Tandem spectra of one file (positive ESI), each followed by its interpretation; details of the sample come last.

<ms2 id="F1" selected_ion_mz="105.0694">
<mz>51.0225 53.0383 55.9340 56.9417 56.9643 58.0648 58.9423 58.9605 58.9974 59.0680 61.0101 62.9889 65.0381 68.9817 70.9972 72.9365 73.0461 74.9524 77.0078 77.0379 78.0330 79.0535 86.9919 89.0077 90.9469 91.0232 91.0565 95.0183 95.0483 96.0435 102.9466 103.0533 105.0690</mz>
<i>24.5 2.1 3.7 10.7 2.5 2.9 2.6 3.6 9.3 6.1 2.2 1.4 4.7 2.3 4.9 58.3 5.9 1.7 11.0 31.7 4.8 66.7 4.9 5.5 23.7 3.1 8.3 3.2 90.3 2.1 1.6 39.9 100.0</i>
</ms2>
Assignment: Ion formula probably C8H9+. tR 7.4 min.

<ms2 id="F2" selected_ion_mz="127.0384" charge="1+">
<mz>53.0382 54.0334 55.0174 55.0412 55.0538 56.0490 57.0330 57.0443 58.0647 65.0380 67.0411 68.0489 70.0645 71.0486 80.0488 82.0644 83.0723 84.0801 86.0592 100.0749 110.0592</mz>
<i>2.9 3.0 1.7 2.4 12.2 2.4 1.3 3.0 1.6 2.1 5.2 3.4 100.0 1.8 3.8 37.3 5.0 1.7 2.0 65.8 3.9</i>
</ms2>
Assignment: Small ions: 55.0538 C4H7+. tR 7.4 min.

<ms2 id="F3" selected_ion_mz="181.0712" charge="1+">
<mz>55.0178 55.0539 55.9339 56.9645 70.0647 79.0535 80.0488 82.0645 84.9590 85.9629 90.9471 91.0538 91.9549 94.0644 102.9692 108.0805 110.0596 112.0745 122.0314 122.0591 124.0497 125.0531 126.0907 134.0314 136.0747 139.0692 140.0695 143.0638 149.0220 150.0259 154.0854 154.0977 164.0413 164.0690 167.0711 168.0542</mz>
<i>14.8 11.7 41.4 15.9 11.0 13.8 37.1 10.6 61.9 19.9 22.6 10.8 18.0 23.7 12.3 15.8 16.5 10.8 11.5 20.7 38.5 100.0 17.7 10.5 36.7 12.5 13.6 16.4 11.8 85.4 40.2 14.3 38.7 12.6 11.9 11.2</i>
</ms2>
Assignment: Ion formula C7H9N4O2+; adduct and structure open. Much of the strong signal is not assigned to this ion. tR 7.4 min.

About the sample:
Organism or sample type: Homo sapiens
Acquired on: Orbitrap Fusion Lumos
Study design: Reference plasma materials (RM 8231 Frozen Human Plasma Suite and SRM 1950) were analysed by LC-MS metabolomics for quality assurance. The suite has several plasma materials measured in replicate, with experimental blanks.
Method: C18 HSS T3, positive mode
Group: suite 1 material C
Material: plasma (NIST RM 8231 suite)
Extract: cold ethanol protein precipitation
Title: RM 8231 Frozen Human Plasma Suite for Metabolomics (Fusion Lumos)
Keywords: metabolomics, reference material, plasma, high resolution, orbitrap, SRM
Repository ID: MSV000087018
